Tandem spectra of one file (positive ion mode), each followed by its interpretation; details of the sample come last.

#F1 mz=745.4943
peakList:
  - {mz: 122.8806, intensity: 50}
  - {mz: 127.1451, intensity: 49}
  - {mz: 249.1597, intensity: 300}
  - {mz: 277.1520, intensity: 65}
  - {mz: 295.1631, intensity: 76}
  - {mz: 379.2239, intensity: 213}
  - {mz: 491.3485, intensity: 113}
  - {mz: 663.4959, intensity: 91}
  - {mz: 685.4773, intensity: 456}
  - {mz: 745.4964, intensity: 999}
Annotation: Tentative composition C40H70N2NaO9+. A better scan would help confirm this. Observed at 5.9 min.
Peak assignments: m/z 745.4964 precursor | m/z 685.4773 C38H66N2NaO7+ (C2H4O2 lost) | m/z 295.1631 C13H24N2NaO4+ | m/z 277.1520 C13H22N2NaO3+ | m/z 249.1597 C14H21N2O2+

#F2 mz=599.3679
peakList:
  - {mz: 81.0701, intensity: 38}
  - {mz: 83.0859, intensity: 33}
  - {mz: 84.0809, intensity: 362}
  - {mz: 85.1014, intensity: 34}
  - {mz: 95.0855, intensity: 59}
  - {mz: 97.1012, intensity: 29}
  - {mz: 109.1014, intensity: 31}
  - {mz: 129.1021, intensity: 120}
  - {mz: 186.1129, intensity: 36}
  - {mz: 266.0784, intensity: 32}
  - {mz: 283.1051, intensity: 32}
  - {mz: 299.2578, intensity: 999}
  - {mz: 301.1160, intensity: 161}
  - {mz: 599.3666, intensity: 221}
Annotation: Ranked ion formulas (unconfirmed): C34H51N2O7+ 0.18. Small ions: 95.0855 C7H11+, 84.0809 C5H10N+. Possible markers: 84.0809 (lysine or pipecolate immonium). Observed at 5.2 min.

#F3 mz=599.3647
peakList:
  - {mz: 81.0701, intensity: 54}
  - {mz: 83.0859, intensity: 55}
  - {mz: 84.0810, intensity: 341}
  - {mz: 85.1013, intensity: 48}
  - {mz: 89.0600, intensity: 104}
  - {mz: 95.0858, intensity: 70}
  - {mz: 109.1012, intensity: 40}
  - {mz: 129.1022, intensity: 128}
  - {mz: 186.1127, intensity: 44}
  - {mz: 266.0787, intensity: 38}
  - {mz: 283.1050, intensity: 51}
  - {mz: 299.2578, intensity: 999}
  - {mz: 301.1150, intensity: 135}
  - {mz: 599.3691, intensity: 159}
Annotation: Ranked ion formulas (unconfirmed): C29H51N4O9+ 0.20. Small ions: 95.0858 C7H11+, 89.0600 C4H9O2+, 84.0810 C5H10N+, 83.0859 C6H11+, 81.0701 C6H9+. Possible markers: 84.0810 (lysine or pipecolate immonium). Observed at 5.1 min.

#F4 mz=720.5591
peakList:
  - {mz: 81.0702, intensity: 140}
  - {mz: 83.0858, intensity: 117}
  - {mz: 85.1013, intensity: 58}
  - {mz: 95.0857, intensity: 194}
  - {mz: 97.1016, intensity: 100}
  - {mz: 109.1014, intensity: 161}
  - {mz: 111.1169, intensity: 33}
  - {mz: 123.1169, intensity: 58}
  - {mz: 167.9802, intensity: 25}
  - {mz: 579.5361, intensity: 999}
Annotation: Small ions: 123.1169 C9H15+, 109.1014 C8H13+, 97.1016 C7H13+, 95.0857 C7H11+, 85.1013 C6H13+, 83.0858 C6H11+, 81.0702 C6H9+. Observed at 5.5 min.

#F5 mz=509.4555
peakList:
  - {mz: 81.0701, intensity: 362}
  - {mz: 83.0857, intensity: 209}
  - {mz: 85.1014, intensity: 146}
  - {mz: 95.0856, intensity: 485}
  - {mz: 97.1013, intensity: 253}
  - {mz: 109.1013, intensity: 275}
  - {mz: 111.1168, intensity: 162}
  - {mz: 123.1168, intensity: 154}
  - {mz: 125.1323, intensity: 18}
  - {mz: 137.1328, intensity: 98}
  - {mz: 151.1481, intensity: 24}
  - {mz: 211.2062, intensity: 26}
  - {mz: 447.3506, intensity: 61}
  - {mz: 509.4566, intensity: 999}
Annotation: Tentative composition C32H61O4+. May be an in-source fragment. Observed at 5.4 min.
Peak assignments: m/z 509.4566 precursor | m/z 211.2062 C14H27O+ | m/z 151.1481 C11H19+ | m/z 137.1328 C10H17+ | m/z 123.1168 C9H15+ | m/z 111.1168 C8H15+ | m/z 109.1013 C8H13+ | m/z 97.1013 C7H13+ | m/z 95.0856 C7H11+ | m/z 85.1014 C6H13+ | m/z 83.0857 C6H11+ | m/z 81.0701 C6H9+

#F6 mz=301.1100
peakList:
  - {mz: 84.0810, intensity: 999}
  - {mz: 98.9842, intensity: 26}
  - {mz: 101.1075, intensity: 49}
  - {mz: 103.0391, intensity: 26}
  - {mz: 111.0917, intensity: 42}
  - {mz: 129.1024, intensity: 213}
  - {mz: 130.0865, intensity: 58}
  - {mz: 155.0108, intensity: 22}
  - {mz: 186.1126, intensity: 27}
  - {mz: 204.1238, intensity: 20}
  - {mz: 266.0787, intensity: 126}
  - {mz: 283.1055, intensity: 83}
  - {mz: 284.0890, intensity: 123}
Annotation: Small ions: 84.0810 C5H10N+. Possible markers: 84.0810 (lysine or pipecolate immonium). Observed at 5.3 min.

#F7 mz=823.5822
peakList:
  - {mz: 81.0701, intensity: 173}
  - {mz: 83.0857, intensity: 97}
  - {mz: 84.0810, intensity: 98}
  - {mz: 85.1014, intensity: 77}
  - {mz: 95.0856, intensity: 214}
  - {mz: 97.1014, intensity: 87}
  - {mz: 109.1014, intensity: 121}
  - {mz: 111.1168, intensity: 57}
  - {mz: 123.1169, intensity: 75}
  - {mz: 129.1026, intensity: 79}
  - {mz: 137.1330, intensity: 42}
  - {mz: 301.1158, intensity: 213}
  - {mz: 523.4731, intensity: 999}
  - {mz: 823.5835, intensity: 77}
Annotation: Tentatively CCCCCCCCCCCCCCC(=O)OCC(COP(=O)(O)OCC(O)COC(=O)C(N)CCCCN)OC(=O)CCCCCCCCCCCCCC or a related isomer (C42H83N2O11P, [M+H]+). Likely class: Glycerophospholipids. Observed at 5.3 min.
Peak assignments: m/z 823.5835 precursor | m/z 523.4731 C33H63O4+ | m/z 137.1330 C10H17+ | m/z 129.1026 C6H13N2O+ | m/z 123.1169 C9H15+ | m/z 111.1168 C8H15+ | m/z 109.1014 C8H13+ | m/z 97.1014 C7H13+ | m/z 95.0856 C7H11+ | m/z 85.1014 C6H13+ | m/z 84.0810 C5H10N+ | m/z 83.0857 C6H11+ | m/z 81.0701 C6H9+
Chance of each structure for C42H83N2O11P [M+H]+: CCCCCCCCCCCCCCC(=O)OCC(COP(=O)(O)OCC(O)COC(=O)C(N)CCCCN)OC(=O)CCCCCCCCCCCCCC: 32% | CC(C)CCCCCCCCCCCC(=O)OCC(COP(=O)(O)OCC(O)COC(=O)C(N)CCCCN)OC(=O)CCCCCCCCCCCC(C)C (in silico): 6% | other: 62%

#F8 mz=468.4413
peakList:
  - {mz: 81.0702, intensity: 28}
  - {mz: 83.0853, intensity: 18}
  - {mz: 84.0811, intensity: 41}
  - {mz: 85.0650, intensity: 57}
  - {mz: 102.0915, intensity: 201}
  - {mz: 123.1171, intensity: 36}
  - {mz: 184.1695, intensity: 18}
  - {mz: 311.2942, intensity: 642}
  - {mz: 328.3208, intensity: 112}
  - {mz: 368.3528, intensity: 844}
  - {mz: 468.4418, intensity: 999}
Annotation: [M+H]+ of C29H57NO3; probably CCCCCCCCCCCCCCCCCC(=O)OCCN1C(C)(C)CC(O)CC1(C)C or a near isomer. Likely class: Fatty Acyls. Observed at 5.8 min.
Peak assignments: m/z 468.4418 precursor | m/z 368.3528 C23H46NO2+ | m/z 328.3208 C20H42NO2+ | m/z 311.2942 C20H39O2+ | m/z 123.1171 C9H15+ | m/z 102.0915 C5H12NO+ | m/z 85.0650 C5H9O+ | m/z 84.0811 C5H10N+
Chance of each structure for C29H57NO3 [M+H]+: CCCCCCCCCCCCCCCCCC(=O)OCCN1C(C)(C)CC(O)CC1(C)C: 71% | other: 29%

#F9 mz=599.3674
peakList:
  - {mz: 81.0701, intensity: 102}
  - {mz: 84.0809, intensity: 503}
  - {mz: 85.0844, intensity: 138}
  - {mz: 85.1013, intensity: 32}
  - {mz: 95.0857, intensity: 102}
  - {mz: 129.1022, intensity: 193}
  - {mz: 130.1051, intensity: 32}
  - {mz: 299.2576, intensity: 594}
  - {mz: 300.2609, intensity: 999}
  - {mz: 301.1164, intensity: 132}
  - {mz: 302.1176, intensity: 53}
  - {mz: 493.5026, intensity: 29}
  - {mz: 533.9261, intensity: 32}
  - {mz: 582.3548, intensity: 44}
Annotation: Small ions: 95.0857 C7H11+, 84.0809 C5H10N+, 81.0701 C6H9+. Possible markers: 84.0809 (lysine or pipecolate immonium). Observed at 5.3 min.

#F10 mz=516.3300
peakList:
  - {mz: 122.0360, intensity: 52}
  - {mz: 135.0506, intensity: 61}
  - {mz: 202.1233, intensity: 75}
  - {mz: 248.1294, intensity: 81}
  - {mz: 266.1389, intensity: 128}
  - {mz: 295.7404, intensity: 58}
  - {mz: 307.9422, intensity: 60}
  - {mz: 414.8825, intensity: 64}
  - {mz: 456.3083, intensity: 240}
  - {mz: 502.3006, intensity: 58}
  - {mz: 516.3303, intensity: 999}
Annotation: Ranked ion formulas (unconfirmed): C23H51NO9P+ 0.17. Neutral losses: C2H4O2 to 456.3083. Observed at 5.7 min.

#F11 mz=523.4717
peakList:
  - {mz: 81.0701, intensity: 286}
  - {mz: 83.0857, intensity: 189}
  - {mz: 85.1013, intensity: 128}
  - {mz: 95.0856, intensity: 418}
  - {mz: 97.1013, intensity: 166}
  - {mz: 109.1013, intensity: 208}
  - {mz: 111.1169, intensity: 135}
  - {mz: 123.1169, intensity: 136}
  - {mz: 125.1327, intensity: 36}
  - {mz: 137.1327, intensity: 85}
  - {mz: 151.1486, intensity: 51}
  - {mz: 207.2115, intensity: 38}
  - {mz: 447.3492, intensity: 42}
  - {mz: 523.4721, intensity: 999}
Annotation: Tentative composition C33H63O4+. Observed at 5.6 min.
Peak assignments: m/z 523.4721 precursor | m/z 207.2115 C15H27+ | m/z 151.1486 C11H19+ | m/z 137.1327 C10H17+ | m/z 125.1327 C9H17+ | m/z 123.1169 C9H15+ | m/z 111.1169 C8H15+ | m/z 109.1013 C8H13+ | m/z 97.1013 C7H13+ | m/z 95.0856 C7H11+ | m/z 85.1013 C6H13+ | m/z 83.0857 C6H11+ | m/z 81.0701 C6H9+

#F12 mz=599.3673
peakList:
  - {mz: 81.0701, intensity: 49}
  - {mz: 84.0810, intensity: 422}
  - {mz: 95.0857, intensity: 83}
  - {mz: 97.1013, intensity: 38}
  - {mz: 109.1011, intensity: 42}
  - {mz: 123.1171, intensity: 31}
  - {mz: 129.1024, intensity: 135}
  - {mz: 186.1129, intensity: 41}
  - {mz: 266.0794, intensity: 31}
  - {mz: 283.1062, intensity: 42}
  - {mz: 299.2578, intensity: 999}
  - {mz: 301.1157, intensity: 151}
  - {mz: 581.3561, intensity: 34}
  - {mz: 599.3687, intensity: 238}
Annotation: Ranked ion formulas (unconfirmed): C34H51N2O7+ 0.09. Small ions: 129.1024 C6H13N2O+, 95.0857 C7H11+, 84.0810 C5H10N+. Possible markers: 84.0810 (lysine or pipecolate immonium). Observed at 5.3 min.

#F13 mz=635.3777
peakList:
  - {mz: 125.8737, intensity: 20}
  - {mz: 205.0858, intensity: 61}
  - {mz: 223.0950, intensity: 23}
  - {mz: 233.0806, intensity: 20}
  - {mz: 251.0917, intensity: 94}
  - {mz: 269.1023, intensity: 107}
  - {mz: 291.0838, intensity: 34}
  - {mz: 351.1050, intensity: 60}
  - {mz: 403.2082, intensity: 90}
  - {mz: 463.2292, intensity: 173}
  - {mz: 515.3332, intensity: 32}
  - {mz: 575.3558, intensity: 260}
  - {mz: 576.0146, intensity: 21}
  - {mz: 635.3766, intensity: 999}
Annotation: Tentative composition C33H56NaO10+. Observed at 5.7 min.
Peak assignments: m/z 635.3766 precursor | m/z 575.3558 C31H52NaO8+ (C2H4O2 lost) | m/z 515.3332 C29H48NaO6+ | m/z 463.2292 C23H36NaO8+ | m/z 403.2082 C21H32NaO6+ | m/z 351.1050 C15H20NaO8+ | m/z 291.0838 C13H16NaO6+ | m/z 269.1023 C13H17O6+ | m/z 251.0917 C13H15O5+ | m/z 233.0806 C13H13O4+ | m/z 223.0950 C10H16NaO4+ | m/z 205.0858 C12H13O3+

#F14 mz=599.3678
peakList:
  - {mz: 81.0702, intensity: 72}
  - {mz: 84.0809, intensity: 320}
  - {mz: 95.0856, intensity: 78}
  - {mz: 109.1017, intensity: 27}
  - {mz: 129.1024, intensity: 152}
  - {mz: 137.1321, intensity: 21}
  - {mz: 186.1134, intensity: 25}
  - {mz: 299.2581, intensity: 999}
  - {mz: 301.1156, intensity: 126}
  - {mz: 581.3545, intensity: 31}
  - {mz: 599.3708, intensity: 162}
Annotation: Ranked ion formulas (unconfirmed): C34H51N2O7+ 0.25. Small ions: 129.1024 C6H13N2O+, 95.0856 C7H11+, 84.0809 C5H10N+, 81.0702 C6H9+. Possible markers: 84.0809 (lysine or pipecolate immonium). Observed at 5.1 min.

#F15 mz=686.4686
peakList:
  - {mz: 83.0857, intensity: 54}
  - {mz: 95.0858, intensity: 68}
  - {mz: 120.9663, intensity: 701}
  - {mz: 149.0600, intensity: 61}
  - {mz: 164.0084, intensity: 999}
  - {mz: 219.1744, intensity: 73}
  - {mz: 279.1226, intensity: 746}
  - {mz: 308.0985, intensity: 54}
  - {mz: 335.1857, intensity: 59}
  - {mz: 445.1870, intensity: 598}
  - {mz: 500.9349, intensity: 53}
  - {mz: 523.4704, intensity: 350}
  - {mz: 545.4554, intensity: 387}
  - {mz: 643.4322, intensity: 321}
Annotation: Small ions: 95.0858 C7H11+, 83.0857 C6H11+. Observed at 5.7 min.

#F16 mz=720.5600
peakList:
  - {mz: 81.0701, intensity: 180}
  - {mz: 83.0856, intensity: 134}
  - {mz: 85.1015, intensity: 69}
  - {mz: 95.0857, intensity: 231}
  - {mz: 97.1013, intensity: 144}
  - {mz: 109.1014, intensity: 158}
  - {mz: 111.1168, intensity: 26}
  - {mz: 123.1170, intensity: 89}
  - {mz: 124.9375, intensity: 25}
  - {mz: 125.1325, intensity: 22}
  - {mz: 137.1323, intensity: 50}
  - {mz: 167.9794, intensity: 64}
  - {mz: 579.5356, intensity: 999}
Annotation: Ranked ion formulas (unconfirmed): C39H78NO10+ 0.17. Small ions: 123.1170 C9H15+, 109.1014 C8H13+, 97.1013 C7H13+, 95.0857 C7H11+, 85.1015 C6H13+, 83.0856 C6H11+, 81.0701 C6H9+. Observed at 5.6 min.

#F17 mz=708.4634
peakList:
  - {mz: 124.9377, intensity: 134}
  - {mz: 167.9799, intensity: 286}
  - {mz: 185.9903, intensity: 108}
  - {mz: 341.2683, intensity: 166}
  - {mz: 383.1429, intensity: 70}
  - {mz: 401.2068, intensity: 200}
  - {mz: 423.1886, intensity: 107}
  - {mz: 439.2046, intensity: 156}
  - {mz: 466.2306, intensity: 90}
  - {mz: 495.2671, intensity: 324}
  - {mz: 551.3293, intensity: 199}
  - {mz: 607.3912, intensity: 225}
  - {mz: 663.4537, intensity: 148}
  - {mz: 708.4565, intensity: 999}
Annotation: Not annotated. Observed at 5.4 min.

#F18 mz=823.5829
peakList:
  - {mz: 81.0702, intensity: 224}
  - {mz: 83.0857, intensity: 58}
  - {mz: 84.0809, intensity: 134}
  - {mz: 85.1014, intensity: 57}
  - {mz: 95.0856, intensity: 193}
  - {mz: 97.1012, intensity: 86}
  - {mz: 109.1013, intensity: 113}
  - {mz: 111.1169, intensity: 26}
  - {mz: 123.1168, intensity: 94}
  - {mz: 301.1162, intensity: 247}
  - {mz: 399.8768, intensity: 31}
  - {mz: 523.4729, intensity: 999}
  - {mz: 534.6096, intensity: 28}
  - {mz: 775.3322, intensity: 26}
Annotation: Tentatively CCCCCCCCCCCCCCC(=O)OCC(COP(=O)(O)OCC(O)COC(=O)C(N)CCCCN)OC(=O)CCCCCCCCCCCCCC or a related isomer (C42H83N2O11P, [M+H]+). Likely class: Glycerophospholipids. Observed at 5.2 min.
Peak assignments: m/z 523.4729 C33H63O4+ | m/z 301.1162 C9H22N2O7P+ | m/z 123.1168 C9H15+ | m/z 109.1013 C8H13+ | m/z 97.1012 C7H13+ | m/z 95.0856 C7H11+ | m/z 85.1014 C6H13+ | m/z 84.0809 C5H10N+ | m/z 83.0857 C6H11+ | m/z 81.0702 C6H9+
Chance of each structure for C42H83N2O11P [M+H]+: CCCCCCCCCCCCCCC(=O)OCC(COP(=O)(O)OCC(O)COC(=O)C(N)CCCCN)OC(=O)CCCCCCCCCCCCCC: 32% | CC(C)CCCCCCCCCCCC(=O)OCC(COP(=O)(O)OCC(O)COC(=O)C(N)CCCCN)OC(=O)CCCCCCCCCCCC(C)C (in silico): 6% | other: 62%

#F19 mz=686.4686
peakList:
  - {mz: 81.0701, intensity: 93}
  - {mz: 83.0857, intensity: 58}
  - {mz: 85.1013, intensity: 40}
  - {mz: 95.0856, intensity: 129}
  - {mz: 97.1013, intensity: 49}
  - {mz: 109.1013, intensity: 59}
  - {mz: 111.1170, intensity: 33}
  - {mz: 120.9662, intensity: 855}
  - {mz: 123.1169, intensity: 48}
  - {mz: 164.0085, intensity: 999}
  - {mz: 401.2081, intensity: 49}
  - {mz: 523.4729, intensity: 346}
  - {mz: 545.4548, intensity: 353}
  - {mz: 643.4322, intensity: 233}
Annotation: Small ions: 109.1013 C8H13+, 95.0856 C7H11+, 83.0857 C6H11+, 81.0701 C6H9+. Observed at 5.4 min.

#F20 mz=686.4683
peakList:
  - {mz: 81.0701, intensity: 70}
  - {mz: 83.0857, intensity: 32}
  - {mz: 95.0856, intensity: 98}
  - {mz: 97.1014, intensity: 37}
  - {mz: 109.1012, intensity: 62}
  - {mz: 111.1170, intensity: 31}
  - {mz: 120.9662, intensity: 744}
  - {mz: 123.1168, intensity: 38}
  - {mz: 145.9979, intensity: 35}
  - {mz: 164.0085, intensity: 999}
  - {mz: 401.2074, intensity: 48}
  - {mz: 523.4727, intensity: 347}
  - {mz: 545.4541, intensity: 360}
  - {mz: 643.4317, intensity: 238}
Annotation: Small ions: 109.1012 C8H13+, 95.0856 C7H11+, 81.0701 C6H9+. Observed at 5.6 min.

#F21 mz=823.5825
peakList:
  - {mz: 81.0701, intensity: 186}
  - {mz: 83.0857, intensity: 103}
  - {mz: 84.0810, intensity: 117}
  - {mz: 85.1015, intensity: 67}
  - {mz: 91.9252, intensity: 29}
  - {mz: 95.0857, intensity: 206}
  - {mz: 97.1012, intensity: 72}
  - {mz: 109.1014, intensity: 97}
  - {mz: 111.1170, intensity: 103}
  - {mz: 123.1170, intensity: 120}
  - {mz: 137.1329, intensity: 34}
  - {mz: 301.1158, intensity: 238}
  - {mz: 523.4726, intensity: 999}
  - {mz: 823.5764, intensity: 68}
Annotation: Tentatively CCCCCCCCCCCCCCC(=O)OCC(COP(=O)(O)OCC(O)COC(=O)C(N)CCCCN)OC(=O)CCCCCCCCCCCCCC or a related isomer (C42H83N2O11P, [M+H]+). Likely class: Glycerophospholipids. Observed at 5.2 min.
Peak assignments: m/z 823.5764 precursor | m/z 523.4726 C33H63O4+ | m/z 123.1170 C9H15+ | m/z 111.1170 C8H15+ | m/z 109.1014 C8H13+ | m/z 97.1012 C7H13+ | m/z 95.0857 C7H11+ | m/z 85.1015 C6H13+ | m/z 84.0810 C5H10N+ | m/z 83.0857 C6H11+ | m/z 81.0701 C6H9+
Chance of each structure for C42H83N2O11P [M+H]+: CCCCCCCCCCCCCCC(=O)OCC(COP(=O)(O)OCC(O)COC(=O)C(N)CCCCN)OC(=O)CCCCCCCCCCCCCC: 32% | CC(C)CCCCCCCCCCCC(=O)OCC(COP(=O)(O)OCC(O)COC(=O)C(N)CCCCN)OC(=O)CCCCCCCCCCCC(C)C (in silico): 6% | other: 62%

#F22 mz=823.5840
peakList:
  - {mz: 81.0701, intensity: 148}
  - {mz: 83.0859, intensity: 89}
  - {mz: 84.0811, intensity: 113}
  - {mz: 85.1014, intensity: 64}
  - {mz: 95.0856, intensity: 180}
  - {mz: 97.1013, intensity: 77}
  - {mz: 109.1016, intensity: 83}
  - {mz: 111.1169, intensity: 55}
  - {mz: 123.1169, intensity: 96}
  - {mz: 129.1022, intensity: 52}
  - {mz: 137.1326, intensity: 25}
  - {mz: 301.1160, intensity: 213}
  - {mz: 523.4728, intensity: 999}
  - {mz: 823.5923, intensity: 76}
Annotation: Tentatively CCCCCCCCCCCCCCC(=O)OCC(COP(=O)(O)OCC(O)COC(=O)C(N)CCCCN)OC(=O)CCCCCCCCCCCCCC or a related isomer (C42H83N2O11P, [M+H]+). Likely class: Glycerophospholipids. Observed at 5.5 min.
Peak assignments: m/z 523.4728 C33H63O4+ | m/z 301.1160 C9H22N2O7P+ | m/z 129.1022 C6H13N2O+ | m/z 123.1169 C9H15+ | m/z 111.1169 C8H15+ | m/z 109.1016 C8H13+ | m/z 97.1013 C7H13+ | m/z 95.0856 C7H11+ | m/z 85.1014 C6H13+ | m/z 84.0811 C5H10N+ | m/z 83.0859 C6H11+ | m/z 81.0701 C6H9+
Chance of each structure for C42H83N2O11P [M+H]+: CCCCCCCCCCCCCCC(=O)OCC(COP(=O)(O)OCC(O)COC(=O)C(N)CCCCN)OC(=O)CCCCCCCCCCCCCC: 32% | CC(C)CCCCCCCCCCCC(=O)OCC(COP(=O)(O)OCC(O)COC(=O)C(N)CCCCN)OC(=O)CCCCCCCCCCCC(C)C (in silico): 6% | other: 62%

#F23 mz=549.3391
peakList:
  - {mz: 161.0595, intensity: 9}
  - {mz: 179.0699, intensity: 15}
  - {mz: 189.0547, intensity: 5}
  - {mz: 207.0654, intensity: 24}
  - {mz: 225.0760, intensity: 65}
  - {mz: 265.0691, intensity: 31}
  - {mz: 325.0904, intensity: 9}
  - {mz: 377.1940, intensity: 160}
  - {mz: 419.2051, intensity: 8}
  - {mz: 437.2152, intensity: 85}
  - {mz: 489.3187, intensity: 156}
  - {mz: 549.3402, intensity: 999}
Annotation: Ranked ion formulas (unconfirmed): C27H53N2O5S2+ 0.11; C29H50NaO8+ 0.09. Neutral losses: C2H4O2 to 489.3187. Observed at 5.7 min.

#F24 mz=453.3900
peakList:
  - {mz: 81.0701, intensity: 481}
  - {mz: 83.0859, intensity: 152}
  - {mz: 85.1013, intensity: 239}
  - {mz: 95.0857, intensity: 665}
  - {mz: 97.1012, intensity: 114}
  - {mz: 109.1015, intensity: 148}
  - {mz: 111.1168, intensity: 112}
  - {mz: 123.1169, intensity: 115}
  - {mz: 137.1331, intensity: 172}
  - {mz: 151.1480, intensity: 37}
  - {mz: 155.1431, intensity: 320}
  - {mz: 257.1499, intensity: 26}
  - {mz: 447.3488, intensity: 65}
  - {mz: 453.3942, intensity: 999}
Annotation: Small ions: 155.1431 C10H19O+, 151.1480 C11H19+, 137.1331 C10H17+, 123.1169 C9H15+, 111.1168 C8H15+, 109.1015 C8H13+, 97.1012 C7H13+, 95.0857 C7H11+, 85.1013 C6H13+, 83.0859 C6H11+, 81.0701 C6H9+. Observed at 5.5 min.

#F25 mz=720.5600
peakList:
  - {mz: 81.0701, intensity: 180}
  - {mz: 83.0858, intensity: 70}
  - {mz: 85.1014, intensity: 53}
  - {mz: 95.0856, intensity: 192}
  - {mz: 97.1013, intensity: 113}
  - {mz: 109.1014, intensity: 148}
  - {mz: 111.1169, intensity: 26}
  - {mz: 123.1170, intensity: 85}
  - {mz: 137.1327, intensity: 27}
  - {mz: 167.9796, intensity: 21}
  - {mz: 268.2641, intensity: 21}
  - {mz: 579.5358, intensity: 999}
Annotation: Small ions: 123.1170 C9H15+, 109.1014 C8H13+, 97.1013 C7H13+, 95.0856 C7H11+, 85.1014 C6H13+, 83.0858 C6H11+, 81.0701 C6H9+. Observed at 5.6 min.

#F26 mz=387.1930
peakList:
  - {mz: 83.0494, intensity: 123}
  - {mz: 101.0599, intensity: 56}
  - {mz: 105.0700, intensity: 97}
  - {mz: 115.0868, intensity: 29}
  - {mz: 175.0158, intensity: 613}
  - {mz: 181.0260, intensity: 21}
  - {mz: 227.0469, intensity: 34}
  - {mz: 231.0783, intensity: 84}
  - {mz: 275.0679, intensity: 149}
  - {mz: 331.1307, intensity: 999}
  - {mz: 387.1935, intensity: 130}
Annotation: Tentative composition C21H27N2O5+. A better scan would help confirm this. Observed at 4.7 min.
Peak assignments: m/z 387.1935 precursor | m/z 331.1307 C17H19N2O5+ (C4H8 lost) | m/z 275.0679 C13H11N2O5+ | m/z 105.0700 C8H9+ | m/z 101.0599 C5H9O2+ | m/z 83.0494 C5H7O+

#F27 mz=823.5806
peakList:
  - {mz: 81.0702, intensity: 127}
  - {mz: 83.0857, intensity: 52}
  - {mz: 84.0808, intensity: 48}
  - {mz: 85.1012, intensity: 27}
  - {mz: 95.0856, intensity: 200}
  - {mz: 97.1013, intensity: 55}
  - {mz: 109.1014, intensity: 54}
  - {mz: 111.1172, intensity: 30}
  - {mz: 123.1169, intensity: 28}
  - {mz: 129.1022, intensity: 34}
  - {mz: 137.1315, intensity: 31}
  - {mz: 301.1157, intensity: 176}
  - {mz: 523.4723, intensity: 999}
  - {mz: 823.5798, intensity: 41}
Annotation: Tentatively CCCCCCCCCCCCCCC(=O)OCC(COP(=O)(O)OCC(O)COC(=O)C(N)CCCCN)OC(=O)CCCCCCCCCCCCCC or a related isomer (C42H83N2O11P, [M+H]+). Likely class: Glycerophospholipids. Observed at 5.1 min.
Peak assignments: m/z 823.5798 precursor | m/z 523.4723 C33H63O4+ | m/z 109.1014 C8H13+ | m/z 97.1013 C7H13+ | m/z 95.0856 C7H11+ | m/z 84.0808 C5H10N+ | m/z 83.0857 C6H11+ | m/z 81.0702 C6H9+
Chance of each structure for C42H83N2O11P [M+H]+: CCCCCCCCCCCCCCC(=O)OCC(COP(=O)(O)OCC(O)COC(=O)C(N)CCCCN)OC(=O)CCCCCCCCCCCCCC: 32% | CC(C)CCCCCCCCCCCC(=O)OCC(COP(=O)(O)OCC(O)COC(=O)C(N)CCCCN)OC(=O)CCCCCCCCCCCC(C)C (in silico): 6% | other: 62%

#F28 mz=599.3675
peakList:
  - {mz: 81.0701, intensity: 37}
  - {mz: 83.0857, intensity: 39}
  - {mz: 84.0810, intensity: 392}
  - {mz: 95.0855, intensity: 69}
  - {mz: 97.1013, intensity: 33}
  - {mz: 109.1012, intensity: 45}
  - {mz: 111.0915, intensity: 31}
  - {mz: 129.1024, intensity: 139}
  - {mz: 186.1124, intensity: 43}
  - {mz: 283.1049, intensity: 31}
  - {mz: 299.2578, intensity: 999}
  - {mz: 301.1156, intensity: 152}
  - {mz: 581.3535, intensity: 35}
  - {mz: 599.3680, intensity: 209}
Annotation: Ranked ion formulas (unconfirmed): C34H51N2O7+ 0.10. Small ions: 129.1024 C6H13N2O+, 95.0855 C7H11+, 84.0810 C5H10N+. Possible markers: 84.0810 (lysine or pipecolate immonium). Observed at 5.5 min.

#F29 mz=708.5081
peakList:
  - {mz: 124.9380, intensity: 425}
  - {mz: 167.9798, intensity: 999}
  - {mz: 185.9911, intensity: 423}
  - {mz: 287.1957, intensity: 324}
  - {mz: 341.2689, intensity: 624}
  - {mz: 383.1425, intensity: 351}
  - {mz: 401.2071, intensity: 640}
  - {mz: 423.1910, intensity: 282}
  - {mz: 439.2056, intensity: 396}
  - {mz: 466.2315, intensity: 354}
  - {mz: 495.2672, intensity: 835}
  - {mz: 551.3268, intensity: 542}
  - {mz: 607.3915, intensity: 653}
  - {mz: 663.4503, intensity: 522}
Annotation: Neutral losses: C2H7N to 663.4503. Observed at 5.6 min.

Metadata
Source: Bacillus subtilis
Instrument: Q Exactive
Preparation in this study: Cultures in LB at 30 C for 18 h; cells quenched in cold methanol, sonicated, dried, resuspended in 50% methanol with 1% formic acid; C18 Kinetex column, Q-Exactive positive DDA, resolution 17,500.
Sample: material: whole cells; medium: LB
Title: Bacilus subtilis fungus interaction II
